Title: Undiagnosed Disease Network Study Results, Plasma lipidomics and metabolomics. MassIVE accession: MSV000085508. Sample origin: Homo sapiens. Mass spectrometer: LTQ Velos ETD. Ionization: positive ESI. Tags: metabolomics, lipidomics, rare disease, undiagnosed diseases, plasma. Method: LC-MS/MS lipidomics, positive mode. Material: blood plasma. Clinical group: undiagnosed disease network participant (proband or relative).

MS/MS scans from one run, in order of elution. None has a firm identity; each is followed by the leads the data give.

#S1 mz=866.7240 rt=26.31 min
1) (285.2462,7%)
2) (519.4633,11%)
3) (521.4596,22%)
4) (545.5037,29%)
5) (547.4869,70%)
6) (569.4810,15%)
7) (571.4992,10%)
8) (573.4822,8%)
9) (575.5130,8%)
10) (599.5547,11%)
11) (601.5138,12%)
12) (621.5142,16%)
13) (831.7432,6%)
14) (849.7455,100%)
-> Ion formula probably C55H96NO6+.
Peaks:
  621.5142 = C41H67NO3+•
  599.5547 = C44H71+
  569.4810 = C37H63NO3+•
  547.4869 = C39H63O+
  521.4596 = C36H59NO+•
  519.4633 = C30H63O6+

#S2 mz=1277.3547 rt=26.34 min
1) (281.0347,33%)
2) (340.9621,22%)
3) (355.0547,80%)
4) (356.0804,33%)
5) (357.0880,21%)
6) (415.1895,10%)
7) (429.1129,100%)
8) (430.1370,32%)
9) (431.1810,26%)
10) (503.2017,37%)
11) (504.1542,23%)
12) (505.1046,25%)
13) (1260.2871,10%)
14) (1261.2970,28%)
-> Reads as siloxane background ion. A better scan would help confirm this.

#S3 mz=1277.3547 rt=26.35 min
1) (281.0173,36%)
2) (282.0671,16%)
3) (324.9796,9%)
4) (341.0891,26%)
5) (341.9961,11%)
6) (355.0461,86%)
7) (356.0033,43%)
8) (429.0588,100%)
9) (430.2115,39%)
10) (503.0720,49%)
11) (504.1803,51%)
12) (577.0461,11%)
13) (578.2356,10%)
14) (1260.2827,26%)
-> Reads as siloxane background ion. A better scan would help confirm this.

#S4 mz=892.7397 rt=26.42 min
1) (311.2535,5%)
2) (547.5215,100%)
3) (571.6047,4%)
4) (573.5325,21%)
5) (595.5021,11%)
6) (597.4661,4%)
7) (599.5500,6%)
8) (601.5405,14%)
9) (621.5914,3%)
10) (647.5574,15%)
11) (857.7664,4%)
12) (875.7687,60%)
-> Ion formula probably C57H98NO6+. A better scan would help confirm this.

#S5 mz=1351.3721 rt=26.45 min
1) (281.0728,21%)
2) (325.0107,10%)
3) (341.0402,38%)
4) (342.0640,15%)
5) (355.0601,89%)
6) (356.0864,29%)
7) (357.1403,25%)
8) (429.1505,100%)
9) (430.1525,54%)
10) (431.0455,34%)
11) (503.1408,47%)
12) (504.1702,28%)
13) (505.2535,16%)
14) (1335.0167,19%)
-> Reads as siloxane background ion. A better scan would help confirm this.

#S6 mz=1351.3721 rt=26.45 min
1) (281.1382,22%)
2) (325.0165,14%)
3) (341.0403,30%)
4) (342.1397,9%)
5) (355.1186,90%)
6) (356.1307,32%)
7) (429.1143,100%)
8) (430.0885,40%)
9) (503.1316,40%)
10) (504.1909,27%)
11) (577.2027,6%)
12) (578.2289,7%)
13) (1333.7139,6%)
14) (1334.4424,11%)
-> Reads as siloxane background ion. A better scan would help confirm this.

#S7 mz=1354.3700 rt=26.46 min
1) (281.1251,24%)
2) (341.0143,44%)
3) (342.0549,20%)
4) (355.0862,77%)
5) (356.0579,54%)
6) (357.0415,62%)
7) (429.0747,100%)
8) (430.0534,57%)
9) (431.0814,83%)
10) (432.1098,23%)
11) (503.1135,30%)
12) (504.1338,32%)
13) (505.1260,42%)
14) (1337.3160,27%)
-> Reads as siloxane background ion. A better scan would help confirm this.

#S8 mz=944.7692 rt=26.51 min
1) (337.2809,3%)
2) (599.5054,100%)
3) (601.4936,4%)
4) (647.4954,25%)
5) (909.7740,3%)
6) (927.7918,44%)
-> Ion formula probably C61H102NO6+.
Peaks:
  599.5054 = C39H67O4+
